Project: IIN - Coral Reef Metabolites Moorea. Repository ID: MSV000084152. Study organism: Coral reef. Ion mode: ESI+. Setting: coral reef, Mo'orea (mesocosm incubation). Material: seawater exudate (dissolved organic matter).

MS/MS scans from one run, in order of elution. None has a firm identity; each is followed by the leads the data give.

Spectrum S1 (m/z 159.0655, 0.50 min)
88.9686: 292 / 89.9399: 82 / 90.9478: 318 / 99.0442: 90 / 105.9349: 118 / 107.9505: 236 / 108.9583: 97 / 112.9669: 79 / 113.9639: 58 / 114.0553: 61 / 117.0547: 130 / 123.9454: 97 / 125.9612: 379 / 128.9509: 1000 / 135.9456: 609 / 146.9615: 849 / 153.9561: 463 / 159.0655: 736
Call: Likely inorganic or metal-containing ion. Estimated probability 0.80.

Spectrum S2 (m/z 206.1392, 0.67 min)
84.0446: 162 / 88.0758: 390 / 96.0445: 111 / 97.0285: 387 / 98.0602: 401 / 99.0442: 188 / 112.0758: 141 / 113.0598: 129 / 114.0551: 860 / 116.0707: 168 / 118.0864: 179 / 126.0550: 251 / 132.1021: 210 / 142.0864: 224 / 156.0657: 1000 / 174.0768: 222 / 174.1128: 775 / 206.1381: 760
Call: Mass differences fit CH4O to 174.1128. Ion formula C9H20NO4+; adduct and structure open. Estimated probability 0.94.

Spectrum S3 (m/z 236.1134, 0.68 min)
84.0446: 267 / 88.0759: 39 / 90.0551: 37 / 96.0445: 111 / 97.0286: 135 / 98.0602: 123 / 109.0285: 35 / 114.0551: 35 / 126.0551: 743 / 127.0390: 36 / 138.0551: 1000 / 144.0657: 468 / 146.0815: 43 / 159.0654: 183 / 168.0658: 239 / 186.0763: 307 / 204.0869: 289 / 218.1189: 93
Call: Mass differences fit CH4O to 204.0869. [M+H]+ of C9H17NO6; probably Methyl 2-acetamido-2-deoxy-glucopyranoside, COC1OC(CO)C(O)C(O)C1NC(C)=O or a near isomer. Likely class: Organooxygen compounds. Estimated probability 0.77.

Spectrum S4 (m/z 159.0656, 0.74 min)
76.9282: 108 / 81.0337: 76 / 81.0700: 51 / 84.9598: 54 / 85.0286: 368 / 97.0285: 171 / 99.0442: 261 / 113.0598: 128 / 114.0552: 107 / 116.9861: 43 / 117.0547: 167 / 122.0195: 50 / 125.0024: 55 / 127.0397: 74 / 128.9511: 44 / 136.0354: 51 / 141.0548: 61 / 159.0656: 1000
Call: Mass differences fit CH4O to 127.0397, C2H2O to 117.0547, CH2O2 to 113.0598, C2H4O2 to 99.0442. C7H11O4+; most likely C7H10O4 as [M+H]+. No structure assigned. Estimated probability 0.88.

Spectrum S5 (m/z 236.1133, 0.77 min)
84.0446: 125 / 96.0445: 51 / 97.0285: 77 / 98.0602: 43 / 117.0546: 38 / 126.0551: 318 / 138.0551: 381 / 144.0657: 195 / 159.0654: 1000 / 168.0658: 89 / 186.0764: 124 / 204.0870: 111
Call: Mass differences fit CH4O to 204.0870. C9H18NO6+; most likely C9H17NO6 as [M+H]+. No structure assigned. Estimated probability 0.89.

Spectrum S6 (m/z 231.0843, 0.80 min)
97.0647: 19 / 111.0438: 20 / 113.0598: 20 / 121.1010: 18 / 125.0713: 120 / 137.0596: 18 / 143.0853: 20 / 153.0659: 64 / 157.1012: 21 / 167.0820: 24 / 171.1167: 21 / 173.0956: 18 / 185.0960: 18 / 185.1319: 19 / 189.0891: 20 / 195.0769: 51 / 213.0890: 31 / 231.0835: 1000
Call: Ion formula probably C8H16NaO6+. This scan alone may not settle the call.

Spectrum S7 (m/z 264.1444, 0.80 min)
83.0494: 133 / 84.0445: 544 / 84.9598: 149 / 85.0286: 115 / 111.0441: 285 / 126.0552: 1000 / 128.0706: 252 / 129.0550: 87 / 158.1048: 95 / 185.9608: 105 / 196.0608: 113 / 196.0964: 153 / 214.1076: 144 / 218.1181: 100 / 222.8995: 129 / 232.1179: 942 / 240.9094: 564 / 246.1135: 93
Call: Mass differences fit CH4O to 232.1179. C11H22NO6+; most likely C11H21NO6 as [M+H]+. No structure assigned. Likely class: Organooxygen compounds. This scan alone may not settle the call. Estimated probability 0.91.

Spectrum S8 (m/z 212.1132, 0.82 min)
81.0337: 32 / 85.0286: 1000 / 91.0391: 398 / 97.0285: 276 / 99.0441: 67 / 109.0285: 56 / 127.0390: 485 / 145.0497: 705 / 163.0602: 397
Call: [M+NH4]+ of C7H14O6; a weak lead is Methyl beta-galactoside, COC1OC(CO)C(O)C(O)C1O or something close to it. Likely class: Organooxygen compounds. Estimated probability 0.51.
Candidates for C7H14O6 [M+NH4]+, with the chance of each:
- Methyl beta-galactoside, COC1OC(CO)C(O)C(O)C1O (51%)
- 1-(5-hydroxy-4-methoxy-1,3-dioxan-2-yl)ethane-1,2-diol, COC1OC(C(O)CO)OCC1O (11%)
- something else (38%)
